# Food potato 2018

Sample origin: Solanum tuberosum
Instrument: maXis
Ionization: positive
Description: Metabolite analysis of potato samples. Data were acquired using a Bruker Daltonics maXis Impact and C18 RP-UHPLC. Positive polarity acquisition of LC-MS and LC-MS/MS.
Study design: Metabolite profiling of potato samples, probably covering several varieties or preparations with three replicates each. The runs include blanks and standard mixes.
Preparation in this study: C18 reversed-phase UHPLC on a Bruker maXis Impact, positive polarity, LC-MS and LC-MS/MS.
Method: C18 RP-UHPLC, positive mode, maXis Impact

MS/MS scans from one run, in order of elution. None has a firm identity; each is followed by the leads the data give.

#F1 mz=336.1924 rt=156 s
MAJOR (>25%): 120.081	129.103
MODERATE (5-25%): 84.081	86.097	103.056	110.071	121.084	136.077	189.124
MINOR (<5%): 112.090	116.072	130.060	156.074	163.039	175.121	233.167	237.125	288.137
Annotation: [M+H]+ of C17H25N3O4; a weak lead is Phe-Ile-Gly, CCC(C)C(NC(=O)C(N)Cc1ccccc1)C(=O)NCC(=O)O or something close to it.
Peaks:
  189.124 C8H17N2O3+
  136.077 C8H10NO+
  110.071 C5H8N3+
  86.097 C5H12N+
  84.081 C5H10N+
Structure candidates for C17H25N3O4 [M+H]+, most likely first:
  0.11 Phe-Leu-Gly, CC(C)CC(NC(=O)C(N)Cc1ccccc1)C(=O)NCC(=O)O
  0.10 Phe-Ile-Gly, CCC(C)C(NC(=O)C(N)Cc1ccccc1)C(=O)NCC(=O)O
  0.79 something else

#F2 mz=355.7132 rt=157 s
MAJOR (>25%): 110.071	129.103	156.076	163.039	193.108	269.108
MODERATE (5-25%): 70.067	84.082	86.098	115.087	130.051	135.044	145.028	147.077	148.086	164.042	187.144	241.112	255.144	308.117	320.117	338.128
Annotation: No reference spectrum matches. Formula: undetermined. Fragments with one fitting formula: 130.051 C5H8NO3+, 115.087 C5H11N2O+, 110.071 C5H8N3+.

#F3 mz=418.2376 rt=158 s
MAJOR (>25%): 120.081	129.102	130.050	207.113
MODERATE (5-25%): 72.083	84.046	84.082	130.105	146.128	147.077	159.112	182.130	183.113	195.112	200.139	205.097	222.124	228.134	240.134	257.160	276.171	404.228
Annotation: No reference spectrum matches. Candidate ion formulas, none certain: C19H36N3O5S+ (score 0.08, explains 74%). Fragments with one fitting formula: 147.077 C5H11N2O3+, 146.128 C6H16N3O+, 130.050 C5H8NO3+.

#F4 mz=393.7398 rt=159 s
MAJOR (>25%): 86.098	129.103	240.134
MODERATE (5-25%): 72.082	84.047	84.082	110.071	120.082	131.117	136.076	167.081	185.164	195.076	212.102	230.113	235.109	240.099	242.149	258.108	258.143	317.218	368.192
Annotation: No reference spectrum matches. Formula: undetermined. Fragments with one fitting formula: 136.076 C8H10NO+, 110.071 C5H8N3+.

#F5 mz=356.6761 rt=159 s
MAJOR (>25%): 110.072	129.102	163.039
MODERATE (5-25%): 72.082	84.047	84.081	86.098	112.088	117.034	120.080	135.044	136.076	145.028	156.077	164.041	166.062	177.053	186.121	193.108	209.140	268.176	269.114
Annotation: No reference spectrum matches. Formula: undetermined. Fragments with one fitting formula: 156.077 C6H10N3O2+, 136.076 C8H10NO+, 84.081 C5H10N+.

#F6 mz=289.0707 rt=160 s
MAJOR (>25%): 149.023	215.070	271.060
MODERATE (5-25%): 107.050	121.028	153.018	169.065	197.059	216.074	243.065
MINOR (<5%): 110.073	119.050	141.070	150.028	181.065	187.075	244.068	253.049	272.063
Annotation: Tentatively Dihydrokaempferol, O=C1c2c(O)cc(O)cc2OC(c2ccc(O)cc2)C1O (C15H12O6, [M+H]+). Class: Flavonoids.
Peaks:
  271.060 C15H11O5+
  243.065 C14H11O4+
  215.070 C13H11O3+
  197.059 C13H9O2+
  169.065 C12H9O+
  153.018 C7H5O4+
  149.023 C8H5O3+
  121.028 C7H5O2+
  107.050 C7H7O+
Structure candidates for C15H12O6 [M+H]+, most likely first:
  0.57 Dihydrokaempferol, O=C1c2c(O)cc(O)cc2OC(c2ccc(O)cc2)C1O
  0.43 something else

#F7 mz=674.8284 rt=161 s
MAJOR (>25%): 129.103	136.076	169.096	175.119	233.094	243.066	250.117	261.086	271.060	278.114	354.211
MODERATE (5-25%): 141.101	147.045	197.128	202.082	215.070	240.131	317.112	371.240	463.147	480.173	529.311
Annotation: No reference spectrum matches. Formula: undetermined. Fragments with one fitting formula: 136.076 C8H10NO+.

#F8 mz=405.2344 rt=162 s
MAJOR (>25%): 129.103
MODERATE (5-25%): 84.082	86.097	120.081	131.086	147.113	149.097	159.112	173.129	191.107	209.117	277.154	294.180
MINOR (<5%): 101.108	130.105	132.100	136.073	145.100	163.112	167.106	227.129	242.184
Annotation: Likely formula C17H32N4O7 ([M+H]+, ion C17H33N4O7+). Class: Polypeptides. This scan alone may not settle the call.
Peaks:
  294.180 C15H24N3O3+
  277.154 C15H21N2O3+
  209.117 C12H17O3+
  191.107 C12H15O2+
  173.129 C8H17N2O2+
  159.112 C7H15N2O2+
  147.113 C6H15N2O2+
  131.086 C10H11+
  86.097 C5H12N+
Structure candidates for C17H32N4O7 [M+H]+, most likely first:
  0.14 CC(C)CC(NC(=O)C(CO)NC(=O)C(NC(=O)C(N)CO)C(C)C)C(=O)O (in silico)
  0.05 CCC(C)C(NC(=O)C(CO)NC(=O)C(NC(=O)C(N)CO)C(C)C)C(=O)O (in silico)
  0.81 something else

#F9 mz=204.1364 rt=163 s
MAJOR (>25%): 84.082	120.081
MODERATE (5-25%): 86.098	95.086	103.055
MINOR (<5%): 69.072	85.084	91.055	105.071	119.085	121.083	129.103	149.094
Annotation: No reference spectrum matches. Formula: undetermined. Fragments with one fitting formula: 95.086 C7H11+.

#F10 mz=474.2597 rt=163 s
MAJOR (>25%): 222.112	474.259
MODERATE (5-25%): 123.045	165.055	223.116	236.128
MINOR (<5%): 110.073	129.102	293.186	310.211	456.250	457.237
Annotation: Likely Di-dihydrocaffeoyl spermidine, O=C(CCc1ccc(O)c(O)c1)NCCCCNCCCNC(=O)CCc1ccc(O)c(O)c1 (C25H35N3O6, [M+H]+). Class: Phenols.
Peaks:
  474.259 C25H36N3O6+ precursor
  293.186 C16H25N2O3+
  236.128 C13H18NO3+ (*CCCCNC(=O)CCc1ccc(O)c(O)c1)
  222.112 C12H16NO3+ (*CCCNC(=O)CCc1ccc(O)c(O)c1)
  165.055 C9H9O3+ (*C(=O)CCc1ccc(O)c(O)c1)
  123.045 C7H7O2+ (*Cc1ccc(O)c(O)c1)
Structure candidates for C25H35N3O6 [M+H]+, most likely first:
  0.80 Di-dihydrocaffeoyl spermidine, O=C(CCc1ccc(O)c(O)c1)NCCCCNCCCNC(=O)CCc1ccc(O)c(O)c1
  0.06 NCCCCN(CCCNC(=O)CCc1ccc(O)c(O)c1)C(=O)CCc1ccc(O)c(O)c1
  0.03 NCCCNCCCCN(C(=O)CCc1ccc(O)c(O)c1)C(=O)CCc1ccc(O)c(O)c1
  0.03 NCCCN(CCCCNC(=O)CCc1ccc(O)c(O)c1)C(=O)CCc1ccc(O)c(O)c1
  0.08 something else

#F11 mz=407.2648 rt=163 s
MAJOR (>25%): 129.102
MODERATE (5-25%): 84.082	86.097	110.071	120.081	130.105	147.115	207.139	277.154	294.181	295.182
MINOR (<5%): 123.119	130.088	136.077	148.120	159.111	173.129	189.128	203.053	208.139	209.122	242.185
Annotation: [M+H]+ of C21H34N4O4; a weak lead is Lys-Phe-Leu, CC(C)CC(NC(=O)C(Cc1ccccc1)NC(=O)C(N)CCCCN)C(=O)O or something close to it. Class: Polypeptides.
Peaks:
  294.181 C15H24N3O3+
  277.154 C15H21N2O3+
  110.071 C5H8N3+
  86.097 C5H12N+
  84.082 C5H10N+

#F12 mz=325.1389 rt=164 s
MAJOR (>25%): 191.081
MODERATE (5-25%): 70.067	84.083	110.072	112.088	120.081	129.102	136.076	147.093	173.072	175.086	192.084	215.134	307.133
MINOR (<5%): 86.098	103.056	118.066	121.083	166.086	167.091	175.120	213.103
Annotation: Likely Quinoxalinedione + 2Methyl +, Cc1cc2[nH]c(=O)c(=O)n(CC(O)C(O)C(O)CO)c2cc1C (C15H20N2O6, [M+H]+).
Peaks:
  191.081 C10H11N2O2+ (*n1c(=O)c(=O)[nH]c2cc(C)c(C)cc21)
  175.086 C10H11N2O+
  173.072 C10H9N2O+
  166.086 C9H12NO2+
  136.076 C8H10NO+
Structure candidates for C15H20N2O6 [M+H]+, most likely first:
  0.71 Quinoxalinedione + 2Methyl +, Cc1cc2[nH]c(=O)c(=O)n(CC(O)C(O)C(O)CO)c2cc1C
  0.04 Cc1cc2[nH]c(=O)c(=O)[nH]c2c(CC(O)C(O)C(O)CO)c1C
  0.25 something else

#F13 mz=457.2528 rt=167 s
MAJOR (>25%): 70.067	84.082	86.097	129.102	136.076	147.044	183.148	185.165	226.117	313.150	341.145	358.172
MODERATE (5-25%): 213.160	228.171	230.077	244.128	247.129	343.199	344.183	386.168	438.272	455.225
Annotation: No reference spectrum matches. Formula: undetermined. Fragments with one fitting formula: 136.076 C8H10NO+.

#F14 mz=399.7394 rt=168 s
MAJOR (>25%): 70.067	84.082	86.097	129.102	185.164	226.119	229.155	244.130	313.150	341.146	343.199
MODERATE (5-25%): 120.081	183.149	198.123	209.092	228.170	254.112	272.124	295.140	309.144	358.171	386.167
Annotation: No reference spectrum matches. Formula: undetermined.

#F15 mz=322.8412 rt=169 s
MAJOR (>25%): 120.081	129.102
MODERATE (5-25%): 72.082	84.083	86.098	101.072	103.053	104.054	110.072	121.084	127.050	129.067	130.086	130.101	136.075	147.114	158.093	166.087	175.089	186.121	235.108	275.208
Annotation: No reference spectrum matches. Formula: undetermined.
